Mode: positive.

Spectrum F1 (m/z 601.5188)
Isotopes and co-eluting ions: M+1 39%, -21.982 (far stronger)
tall (above 40% of base peak):
601.518 [C39H69O4+ precursor]	109.102 [C8H13+]	95.086 [C7H11+]	91.953	83.086 [C6H11+]	81.070 [C6H9+]	69.070 [C5H9+]	67.055 [C5H7+]
medium (10-40%):
265.254 [C18H33O+]	165.165 [C12H21+]	163.150 [C12H19+]	149.134 [C11H17+]	137.134 [C10H17+]	135.117 [C10H15+]	123.118 [C9H15+]	121.102 [C9H13+]	111.118 [C8H15+]	107.086 [C8H11+]	97.102 [C7H13+]	93.071 [C7H9+]	79.055 [C6H7+]	71.086 [C5H11+]	57.070 [C4H9+]	55.055 [C4H7+]
short (below 10%):
296.245	224.913	151.149 [C11H19+]	133.102 [C10H13+]	66.096
Annotation: C39H69O4+; most likely C39H70O5 as [M+H-H2O]+. No structure assigned. Confidence 0.89. tR 1286 s. CE 27.5.

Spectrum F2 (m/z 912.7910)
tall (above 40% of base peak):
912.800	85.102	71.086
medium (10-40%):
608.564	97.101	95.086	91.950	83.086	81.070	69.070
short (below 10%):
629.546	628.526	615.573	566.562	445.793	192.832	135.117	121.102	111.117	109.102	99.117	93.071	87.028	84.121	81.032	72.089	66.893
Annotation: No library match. Formula: undetermined. Small ions: 135.117 C10H15+, 121.102 C9H13+, 111.117 C8H15+, 109.102 C8H13+, 99.117 C7H15+, 97.101 C7H13+, 95.086 C7H11+, 93.071 C7H9+, 85.102 C6H13+, 83.086 C6H11+, 81.070 C6H9+, 71.086 C5H11+, 69.070 C5H9+. The spectrum may be mixed. tR 1286 s. CE 27.5.

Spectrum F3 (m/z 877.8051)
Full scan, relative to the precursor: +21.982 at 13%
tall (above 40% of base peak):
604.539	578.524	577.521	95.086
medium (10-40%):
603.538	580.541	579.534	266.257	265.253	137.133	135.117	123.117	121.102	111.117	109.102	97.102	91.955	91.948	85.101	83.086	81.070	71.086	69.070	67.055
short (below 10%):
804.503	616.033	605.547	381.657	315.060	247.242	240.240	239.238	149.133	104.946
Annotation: Ion formula probably C55H106NO6+. Likely class: Glycerolipids. What was isolated is the M+1 isotope of that ion. Confidence 0.89. tR 1288 s. CE 27.5.

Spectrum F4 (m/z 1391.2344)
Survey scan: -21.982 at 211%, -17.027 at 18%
tall (above 40% of base peak):
397.384 [C29H49+]	383.369 [C28H47+]	369.353 [C27H45+]	161.134 [C12H17+]
medium (10-40%):
884.148	672.382	621.588	370.354	229.195 [C17H25+]	175.149 [C13H19+]	167.884	147.117 [C11H15+]	135.117 [C10H15+]
Annotation: Likely SE 28:1/20:4, CCC=CCC=CCC=CCC=CCCCCCCC(=O)OC1CCC2(C)C(=CCC3C2CCC2(C)C(C(C)CCC(C)C(C)C)CCC32)C1 or a close isomer (C48H78O2, [2M+NH4]+). Likely class: Steroids and steroid derivatives. Another ion of the same compound would help confirm this. Confidence 0.80. tR 1288 s. CE 27.5.

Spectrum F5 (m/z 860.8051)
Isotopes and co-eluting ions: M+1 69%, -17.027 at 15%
tall (above 40% of base peak):
91.951	85.101 [C6H13+]	71.086 [C5H11+]
medium (10-40%):
565.559 [C37H73O3+]	563.545 [C37H71O3+]	242.167 [C17H22O+•]
Annotation: Ion formula probably C55H106NO5+. tR 1289 s. CE 27.5.

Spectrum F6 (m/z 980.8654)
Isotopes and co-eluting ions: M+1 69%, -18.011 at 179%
tall (above 40% of base peak):
91.952	81.070 [C6H9+]
medium (10-40%):
659.597 [C43H79O4+]	581.108	491.829	431.735	119.086 [C9H11+]	97.133	97.101 [C7H13+]	95.086 [C7H11+]	83.086 [C6H11+]
Annotation: Ion formula probably C63H114NO6+. Confidence 0.80. tR 1289 s. CE 27.5.

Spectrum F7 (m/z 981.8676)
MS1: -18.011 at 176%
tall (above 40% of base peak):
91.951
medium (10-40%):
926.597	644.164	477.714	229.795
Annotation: Ion formula probably C63H114NO6+. What was isolated is the M+1 isotope of that ion. tR 1289 s. CE 27.5.

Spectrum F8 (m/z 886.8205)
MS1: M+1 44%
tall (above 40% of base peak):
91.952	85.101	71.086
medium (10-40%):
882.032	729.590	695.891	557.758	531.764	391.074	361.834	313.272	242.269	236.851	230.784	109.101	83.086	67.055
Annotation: Composition C57H108NO5+; not identified further. Another ion of the same compound would help confirm this. tR 1291 s. CE 27.5.

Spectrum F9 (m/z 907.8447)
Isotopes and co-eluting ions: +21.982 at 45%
tall (above 40% of base peak):
608.571	607.556	606.549 [C38H72NO4+]	605.543 [C38H71NO4+•]	109.102 [C8H13+]	97.102 [C7H13+]	95.086 [C7H11+]	91.952	81.070 [C6H9+]
medium (10-40%):
861.400	634.573	633.573 [C40H75NO4+•]	632.574	624.348	610.575	609.574	604.536	603.532 [C34H71N2O6+]	577.515 [C32H69N2O6+]	470.142	320.043	136.120	135.117 [C10H15+]	123.118 [C9H15+]	121.102 [C9H13+]	111.117 [C8H15+]	107.086 [C8H11+]	96.089	85.102 [C6H13+]	84.089	83.086 [C6H11+]	82.074	72.089	71.086 [C5H11+]	69.070 [C5H9+]	67.055 [C5H7+]
Annotation: Composition C56H111N2O6+; not identified further. Another ion of the same compound would help confirm this. Confidence 0.94. tR 1291 s. CE 27.5.

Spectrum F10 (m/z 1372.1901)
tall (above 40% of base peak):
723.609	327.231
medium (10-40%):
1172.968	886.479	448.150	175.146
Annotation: Ion formula probably C94H156NaO4+. Another ion of the same compound would help confirm this. Some main peaks are unassigned, so the spectrum may be mixed. tR 1292 s. CE 27.5.

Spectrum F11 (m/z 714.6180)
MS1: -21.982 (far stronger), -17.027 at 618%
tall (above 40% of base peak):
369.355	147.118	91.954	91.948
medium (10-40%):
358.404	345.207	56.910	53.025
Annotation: Composition C49H80NO2+; not identified further. Some main peaks are unassigned, so the spectrum may be mixed. tR 1292 s. CE 27.5.

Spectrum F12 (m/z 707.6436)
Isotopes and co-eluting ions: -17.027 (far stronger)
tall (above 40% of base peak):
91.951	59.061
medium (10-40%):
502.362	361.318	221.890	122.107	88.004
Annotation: Ion formula probably C47H83N2O2+. Another ion of the same compound would help confirm this. Some main peaks are unassigned, so the spectrum may be mixed. tR 1294 s. CE 27.5.

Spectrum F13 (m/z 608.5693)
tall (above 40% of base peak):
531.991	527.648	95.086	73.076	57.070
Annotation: Ion formula probably C39H75O4+. What was isolated is the M+1 isotope of that ion. tR 1295 s. CE 27.5.

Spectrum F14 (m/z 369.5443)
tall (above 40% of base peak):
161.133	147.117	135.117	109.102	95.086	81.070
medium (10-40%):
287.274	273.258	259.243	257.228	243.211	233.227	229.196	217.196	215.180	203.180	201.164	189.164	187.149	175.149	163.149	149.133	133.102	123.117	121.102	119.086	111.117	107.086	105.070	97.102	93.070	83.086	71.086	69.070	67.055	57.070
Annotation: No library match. Formula: undetermined. Small ions: 163.149 C12H19+, 161.133 C12H17+, 149.133 C11H17+, 147.117 C11H15+, 135.117 C10H15+, 133.102 C10H13+, 123.117 C9H15+, 121.102 C9H13+, 119.086 C9H11+, 111.117 C8H15+, 109.102 C8H13+, 107.086 C8H11+, 105.070 C8H9+, 97.102 C7H13+, 95.086 C7H11+, 93.070 C7H9+, 83.086 C6H11+, 81.070 C6H9+, 71.086 C5H11+, 69.070 C5H9+, 67.055 C5H7+, 57.070 C4H9+. The spectrum may be mixed. tR 1295 s. CE 27.5.

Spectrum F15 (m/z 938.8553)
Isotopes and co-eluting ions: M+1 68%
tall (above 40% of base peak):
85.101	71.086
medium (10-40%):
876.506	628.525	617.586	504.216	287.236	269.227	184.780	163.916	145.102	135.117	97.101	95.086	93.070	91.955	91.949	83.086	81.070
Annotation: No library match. Formula: undetermined. Small ions: 145.102 C11H13+, 135.117 C10H15+, 97.101 C7H13+, 95.086 C7H11+, 93.070 C7H9+, 85.101 C6H13+, 83.086 C6H11+, 81.070 C6H9+, 71.086 C5H11+. tR 1297 s. CE 27.5.

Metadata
Source: Mus musculus
Instrument: Thermo Q Exactive Orbitrap
Study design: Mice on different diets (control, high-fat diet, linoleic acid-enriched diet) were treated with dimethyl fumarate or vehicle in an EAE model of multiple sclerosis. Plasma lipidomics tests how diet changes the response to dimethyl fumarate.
This injection: medium: control diet; material: blood plasma; treatment: dimethyl fumarate; sample source: Plasma; chromatography: Reversed phase; Thermo Acclaim C30 (150 x 2.1mm,3um)
Title: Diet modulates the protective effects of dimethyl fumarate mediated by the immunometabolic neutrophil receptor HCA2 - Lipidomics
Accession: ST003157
